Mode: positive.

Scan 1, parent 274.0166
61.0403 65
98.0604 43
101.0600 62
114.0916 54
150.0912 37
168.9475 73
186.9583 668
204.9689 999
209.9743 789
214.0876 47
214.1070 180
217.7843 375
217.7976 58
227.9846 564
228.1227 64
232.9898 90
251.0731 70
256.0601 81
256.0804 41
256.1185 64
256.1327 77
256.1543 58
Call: Reads as inorganic or metal-containing ion. Estimated probability 0.80. Elutes at 149 s.

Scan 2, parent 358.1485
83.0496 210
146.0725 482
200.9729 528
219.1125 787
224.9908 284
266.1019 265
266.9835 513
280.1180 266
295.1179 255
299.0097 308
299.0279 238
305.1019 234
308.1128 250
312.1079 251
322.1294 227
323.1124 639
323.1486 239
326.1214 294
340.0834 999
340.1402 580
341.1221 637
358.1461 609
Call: Best ion formula, uncertain: C16H24NO8+. This scan alone may not settle the call. Estimated probability 0.75. Elutes at 227 s.
Fragment ions: 83.0496 C5H7O+; 146.0725 C10H10O+•; 266.1019 C13H16NO5+ (C3H8O3 lost); 280.1180 C14H18NO5+ (C2H6O3 lost); 295.1179 C15H19O6+ (CH5NO2 lost); 305.1019 C16H17O6+ (2 H2O + NH3 lost); 308.1128 C15H18NO6+ (CH6O2 lost); 312.1079 C14H18NO7+ (C2H6O lost); 322.1294 C16H20NO6+ (2 H2O lost); 323.1124 C16H19O7+ (H2O + NH3 lost); 340.1402 C16H22NO7+ (H2O lost); 358.1461 C16H24NO8+ (precursor)

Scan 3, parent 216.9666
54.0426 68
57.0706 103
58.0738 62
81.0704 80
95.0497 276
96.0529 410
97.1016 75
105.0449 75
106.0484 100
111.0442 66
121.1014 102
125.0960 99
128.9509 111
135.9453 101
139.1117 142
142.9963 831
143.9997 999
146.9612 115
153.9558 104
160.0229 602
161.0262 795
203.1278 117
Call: Unknown. Elutes at 71 s.

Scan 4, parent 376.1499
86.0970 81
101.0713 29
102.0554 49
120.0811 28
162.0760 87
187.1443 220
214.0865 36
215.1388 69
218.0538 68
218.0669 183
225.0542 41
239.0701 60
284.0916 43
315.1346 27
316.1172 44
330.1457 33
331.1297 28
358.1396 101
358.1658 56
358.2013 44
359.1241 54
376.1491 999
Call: Ion C18H22N3O6+, likely [M+H]+ of C18H21N3O6; structure open. Estimated probability 0.72. Elutes at 147 s.
Fragment ions: 86.0970 C5H12N+; 101.0713 C4H9N2O+; 102.0554 C4H8NO2+; 120.0811 C8H10N+; 162.0760 C6H12NO4+; 214.0865 C13H12NO2+ (C5H10N2O4 lost); 218.0538 C7H10N2O6+•; 218.0669 C8H12NO6+ (C10H10N2 lost); 225.0542 C14H9O3+ (C4H13N3O3 lost); 239.0701 C15H11O3+ (C3H11N3O3 lost); 284.0916 C16H14NO4+ (C2H8N2O2 lost); 315.1346 C17H19N2O4+ (CH3NO2 lost); 330.1457 C17H20N3O4+ (CH2O2 lost); 331.1297 C17H19N2O5+ (CH3NO lost); 358.1396 C18H20N3O5+ (H2O lost); 359.1241 C18H19N2O6+ (NH3 lost); 376.1491 C18H22N3O6+ (precursor)

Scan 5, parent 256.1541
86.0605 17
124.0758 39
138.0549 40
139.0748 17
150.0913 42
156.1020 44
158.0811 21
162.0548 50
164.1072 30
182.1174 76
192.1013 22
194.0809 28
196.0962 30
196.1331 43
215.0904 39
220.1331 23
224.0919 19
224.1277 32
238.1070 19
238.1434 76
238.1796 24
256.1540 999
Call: Ion C13H22NO4+, likely [M+H]+ of C13H21NO4; structure open. Estimated probability 0.84. Elutes at 113 s.
Fragment ions: 86.0605 C4H8NO+ (C9H14O3 lost); 124.0758 C7H10NO+ (C6H12O3 lost); 138.0549 C7H8NO2+ (C6H14O2 lost); 139.0748 C8H11O2+ (C5H11NO2 lost); 150.0913 C9H12NO+ (C4H10O3 lost); 156.1020 C8H14NO2+ (C5H8O2 lost); 158.0811 C7H12NO3+ (C6H10O lost); 164.1072 C10H14NO+ (C3H8O3 lost); 182.1174 C10H16NO2+ (C3H6O2 lost); 192.1013 C11H14NO2+ (C2H8O2 lost); 194.0809 C10H12NO3+ (C3H10O lost); 196.0962 C10H14NO3+ (C3H8O lost); 196.1331 C11H18NO2+ (C2H4O2 lost); 220.1331 C13H18NO2+ (2 H2O lost); 224.1277 C12H18NO3+ (CH4O lost); 238.1434 C13H20NO3+ (H2O lost); 256.1540 C13H22NO4+ (precursor)

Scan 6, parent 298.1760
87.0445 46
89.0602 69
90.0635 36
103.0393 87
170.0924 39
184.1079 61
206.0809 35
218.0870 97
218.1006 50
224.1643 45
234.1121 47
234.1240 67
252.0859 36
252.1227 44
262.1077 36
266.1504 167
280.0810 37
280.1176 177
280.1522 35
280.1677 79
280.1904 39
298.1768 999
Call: Composition C14H24N3O4+; not identified further. Another ion of the same compound would help confirm this. Estimated probability 0.95. Elutes at 172 s.
Fragment ions: 87.0445 C4H7O2+; 103.0393 C4H7O3+ (C10H17N3O lost); 170.0924 C7H12N3O2+ (C7H12O2 lost); 184.1079 C8H14N3O2+ (C6H10O2 lost); 206.0809 C11H12NO3+ (C3H12N2O lost); 224.1643 C13H22NO2+ (CH2N2O2 lost); 234.1121 C13H16NO3+ (CH8N2O lost); 234.1240 C12H16N3O2+ (C2H8O2 lost); 252.1227 C13H18NO4+ (CH6N2 lost); 266.1504 C13H20N3O3+ (CH4O lost); 298.1768 C14H24N3O4+ (precursor)

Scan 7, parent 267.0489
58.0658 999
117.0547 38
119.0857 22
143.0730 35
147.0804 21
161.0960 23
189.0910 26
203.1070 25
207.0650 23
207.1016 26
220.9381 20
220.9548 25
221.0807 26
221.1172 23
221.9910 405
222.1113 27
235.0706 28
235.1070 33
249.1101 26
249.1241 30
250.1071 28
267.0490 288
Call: [M+H]+ of C12H15BrN2; a weak lead is 5-Bromo-DMT, CN(C)CCc1c[nH]c2ccc(Br)cc12 or something close to it. Class: Indoles and derivatives. Estimated probability 0.51. Elutes at 221 s.
Fragment ions: 58.0658 C3H8N+; 221.9910 C10H9BrN+ (C2H7N lost); 267.0490 C12H16BrN2+ (precursor)
Ranked candidates for C12H15BrN2 [M+H]+: 5-Bromo-DMT, CN(C)CCc1c[nH]c2ccc(Br)cc12 18%; 2-(6-bromo-1H-indol-3-yl)-N,N-dimethylethanamine, CN(C)CCc1c[nH]c2cc(Br)ccc12 5%; not listed 77%

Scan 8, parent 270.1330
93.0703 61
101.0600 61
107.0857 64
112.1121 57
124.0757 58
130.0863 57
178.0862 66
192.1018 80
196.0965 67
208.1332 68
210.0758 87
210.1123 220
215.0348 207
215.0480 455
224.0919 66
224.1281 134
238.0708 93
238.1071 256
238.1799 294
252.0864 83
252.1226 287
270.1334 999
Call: Composition C13H20NO5+; not identified further. Another ion of the same compound would help confirm this. Estimated probability 0.94. Elutes at 232 s.
Fragment ions: 93.0703 C7H9+ (C6H11NO5 lost); 101.0600 C5H9O2+ (C8H11NO3 lost); 107.0857 C8H11+ (C5H9NO5 lost); 112.1121 C7H14N+ (C6H6O5 lost); 124.0757 C7H10NO+ (C6H10O4 lost); 130.0863 C6H12NO2+ (C7H8O3 lost); 178.0862 C10H12NO2+ (C3H8O3 lost); 192.1018 C11H14NO2+ (C2H6O3 lost); 196.0965 C10H14NO3+ (C3H6O2 lost); 208.1332 C12H18NO2+ (CH2O3 lost); 210.0758 C10H12NO4+ (C3H8O lost); 210.1123 C11H16NO3+ (C2H4O2 lost); 224.0919 C11H14NO4+ (C2H6O lost); 224.1281 C12H18NO3+ (CH2O2 lost); 238.1071 C12H16NO4+ (CH4O lost); 252.1226 C13H18NO4+ (H2O lost); 270.1334 C13H20NO5+ (precursor)

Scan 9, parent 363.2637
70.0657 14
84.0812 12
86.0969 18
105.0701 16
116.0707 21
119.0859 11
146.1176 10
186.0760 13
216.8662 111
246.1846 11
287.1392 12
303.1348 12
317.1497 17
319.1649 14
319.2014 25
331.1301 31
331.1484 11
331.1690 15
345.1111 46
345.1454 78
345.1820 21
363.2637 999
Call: Fragments with one fitting formula: 146.1176 C7H16NO2+, 119.0859 C9H11+, 116.0707 C5H10NO2+, 105.0701 C8H9+, 86.0969 C5H12N+, 84.0812 C5H10N+, 70.0657 C4H8N+. Often a marker: 86.0969 (leucine or isoleucine immonium); isomers are possible. Elutes at 165 s.

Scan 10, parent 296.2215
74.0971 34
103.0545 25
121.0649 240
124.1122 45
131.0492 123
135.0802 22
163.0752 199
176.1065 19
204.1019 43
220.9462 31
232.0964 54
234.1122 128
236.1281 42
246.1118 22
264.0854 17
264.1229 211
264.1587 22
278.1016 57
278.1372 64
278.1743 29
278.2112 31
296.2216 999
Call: Ion C17H30NO3+, likely [M+H]+ of C17H29NO3; structure open. Elutes at 166 s.

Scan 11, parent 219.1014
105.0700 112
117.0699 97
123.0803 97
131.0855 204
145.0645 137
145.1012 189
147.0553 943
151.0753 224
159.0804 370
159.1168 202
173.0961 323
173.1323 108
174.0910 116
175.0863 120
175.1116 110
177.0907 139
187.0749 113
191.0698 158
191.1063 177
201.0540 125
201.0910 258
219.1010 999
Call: Composition C13H15O3+; not identified further. Estimated probability 0.99. Elutes at 242 s.
Fragment ions: 105.0700 C8H9+ (C5H6O3 lost); 117.0699 C9H9+ (C4H6O3 lost); 123.0803 C8H11O+ (C5H4O2 lost); 131.0855 C10H11+ (C3H4O3 lost); 145.0645 C10H9O+ (C3H6O2 lost); 145.1012 C11H13+ (C2H2O3 lost); 151.0753 C9H11O2+ (C4H4O lost); 159.0804 C11H11O+ (C2H4O2 lost); 173.0961 C12H13O+ (CH2O2 lost); 175.1116 C12H15O+ (CO2 lost); 177.0907 C11H13O2+ (C2H2O lost); 187.0749 C12H11O2+ (CH4O lost); 191.0698 C11H11O3+ (C2H4 lost); 191.1063 C12H15O2+ (CO lost); 201.0910 C13H13O2+ (H2O lost); 219.1010 C13H15O3+ (precursor)

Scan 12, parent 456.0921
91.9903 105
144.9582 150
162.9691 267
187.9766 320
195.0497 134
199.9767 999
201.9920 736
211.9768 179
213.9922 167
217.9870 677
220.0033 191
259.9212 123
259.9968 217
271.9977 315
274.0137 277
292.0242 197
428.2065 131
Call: Reads as iron adduct ion (FeC15H28O12+). Estimated probability 0.66. Elutes at 90 s.

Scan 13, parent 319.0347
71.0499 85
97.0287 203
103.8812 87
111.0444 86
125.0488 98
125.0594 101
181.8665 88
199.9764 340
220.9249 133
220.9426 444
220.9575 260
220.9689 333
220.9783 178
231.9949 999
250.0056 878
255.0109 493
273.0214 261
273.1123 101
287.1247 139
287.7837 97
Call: Fragments with one fitting formula: 111.0444 C6H7O2+, 97.0287 C5H5O2+. Elutes at 84 s.

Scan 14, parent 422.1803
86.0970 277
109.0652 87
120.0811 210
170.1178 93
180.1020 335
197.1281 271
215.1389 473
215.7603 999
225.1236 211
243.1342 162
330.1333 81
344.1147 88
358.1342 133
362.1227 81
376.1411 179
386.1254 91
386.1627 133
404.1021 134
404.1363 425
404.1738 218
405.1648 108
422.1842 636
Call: Fragments with one fitting formula: 170.1178 C9H16NO2+, 120.0811 C8H10N+, 109.0652 C7H9O+, 86.0970 C5H12N+. Often a marker: 120.0811 (phenylalanine immonium), 86.0970 (leucine or isoleucine immonium); isomers are possible. Elutes at 240 s.

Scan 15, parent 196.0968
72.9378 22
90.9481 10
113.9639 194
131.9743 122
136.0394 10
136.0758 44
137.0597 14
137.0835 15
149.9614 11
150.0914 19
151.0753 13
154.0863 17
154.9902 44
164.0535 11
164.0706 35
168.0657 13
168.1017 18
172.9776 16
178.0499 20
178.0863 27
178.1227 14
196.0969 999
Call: Composition C10H14NO3+; not identified further. Another ion of the same compound would help confirm this. Elutes at 205 s.

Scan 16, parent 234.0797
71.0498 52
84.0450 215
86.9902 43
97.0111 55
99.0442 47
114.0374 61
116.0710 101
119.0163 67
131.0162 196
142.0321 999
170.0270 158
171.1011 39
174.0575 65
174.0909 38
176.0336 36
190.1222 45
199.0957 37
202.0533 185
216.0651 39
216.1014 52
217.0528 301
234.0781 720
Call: Mass differences fit NH3 to 217.0528, CH4O to 202.0533. Ranked ion formulas (unconfirmed): C9H16NO4S+ 0.63. If C9H16NO4S+: assigned ions: 217.0528 C9H13O4S+, 202.0533 C8H12NO3S+, 170.0270 C7H8NO2S+, 142.0321 C6H8NOS+, 131.0162 C5H7O2S+, 119.0163 C4H7O2S+, 116.0710 C5H10NO2+, 114.0374 C5H8NS+, 99.0442 C5H7O2+, 97.0111 C5H5S+, 86.9902 C3H3OS+, 84.0450 C4H6NO+, 71.0498 C4H7O+. Elutes at 230 s.

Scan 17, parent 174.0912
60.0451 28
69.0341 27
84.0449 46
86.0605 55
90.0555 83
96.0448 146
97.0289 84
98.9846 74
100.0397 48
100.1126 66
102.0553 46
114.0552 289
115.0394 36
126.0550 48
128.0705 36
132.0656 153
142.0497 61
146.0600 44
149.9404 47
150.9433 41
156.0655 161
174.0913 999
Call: Mass differences fit C2H4 to 146.0600, C6H6 to 96.0448. Fragments with one fitting formula: 146.0600 C9H8NO+, 100.1126 C6H14N+, 96.0448 C5H6NO+, 86.0605 C4H8NO+, 84.0449 C4H6NO+. Often a marker: 84.0449 (glutamate or glutamine fragment); isomers are possible. Elutes at 113 s.

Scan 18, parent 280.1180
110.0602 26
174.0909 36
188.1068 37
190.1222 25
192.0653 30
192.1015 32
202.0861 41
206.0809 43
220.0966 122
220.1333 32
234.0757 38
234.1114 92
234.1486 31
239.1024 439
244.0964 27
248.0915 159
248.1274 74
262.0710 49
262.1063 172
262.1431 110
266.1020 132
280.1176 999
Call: Best ion formula, uncertain: C14H18NO5+. Elutes at 240 s.

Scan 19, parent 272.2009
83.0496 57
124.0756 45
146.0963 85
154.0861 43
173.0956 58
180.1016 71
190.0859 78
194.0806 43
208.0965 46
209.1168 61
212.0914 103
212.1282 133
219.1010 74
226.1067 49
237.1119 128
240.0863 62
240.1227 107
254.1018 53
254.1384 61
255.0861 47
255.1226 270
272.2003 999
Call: Fragments with one fitting formula: 146.0963 C10H12N+, 124.0756 C7H10NO+, 83.0496 C5H7O+. Elutes at 243 s.

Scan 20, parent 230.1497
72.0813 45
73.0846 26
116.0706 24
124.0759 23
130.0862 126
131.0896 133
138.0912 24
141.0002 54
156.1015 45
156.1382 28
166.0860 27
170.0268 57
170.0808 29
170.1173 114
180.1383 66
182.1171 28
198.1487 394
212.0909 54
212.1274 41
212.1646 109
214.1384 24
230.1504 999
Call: Fragments with one fitting formula: 156.1382 C9H18NO+, 138.0912 C8H12NO+, 130.0862 C6H12NO2+, 124.0759 C7H10NO+, 116.0706 C5H10NO2+, 72.0813 C4H10N+. Elutes at 110 s.

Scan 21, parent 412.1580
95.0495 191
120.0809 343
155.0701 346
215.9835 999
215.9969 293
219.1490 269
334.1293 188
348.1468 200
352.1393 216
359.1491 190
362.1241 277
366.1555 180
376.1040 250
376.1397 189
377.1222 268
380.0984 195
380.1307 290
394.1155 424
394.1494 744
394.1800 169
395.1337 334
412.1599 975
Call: Mass differences fit NH3 to 395.1337, H2O to 394.1494, H2O + NH3 to 377.1222. Fragments with one fitting formula: 155.0701 C8H11O3+, 120.0809 C8H10N+, 95.0495 C6H7O+. Often a marker: 120.0809 (phenylalanine immonium); isomers are possible. Elutes at 245 s.

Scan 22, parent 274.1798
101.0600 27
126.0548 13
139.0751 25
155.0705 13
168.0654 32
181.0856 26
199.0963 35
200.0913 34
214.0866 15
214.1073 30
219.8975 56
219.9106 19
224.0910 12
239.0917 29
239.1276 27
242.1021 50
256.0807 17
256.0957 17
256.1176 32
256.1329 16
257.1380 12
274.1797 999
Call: Fragments with one fitting formula: 126.0548 C6H8NO2+, 101.0600 C5H9O2+. Elutes at 193 s.

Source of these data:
Source given for the study: environmental samples
Preparation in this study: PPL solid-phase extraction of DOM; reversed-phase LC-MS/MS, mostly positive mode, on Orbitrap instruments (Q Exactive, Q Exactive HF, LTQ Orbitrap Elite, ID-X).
Material: algae extract 5% in marine DOM
Extract: PPL solid-phase extraction
Method: laboratory 8
Study: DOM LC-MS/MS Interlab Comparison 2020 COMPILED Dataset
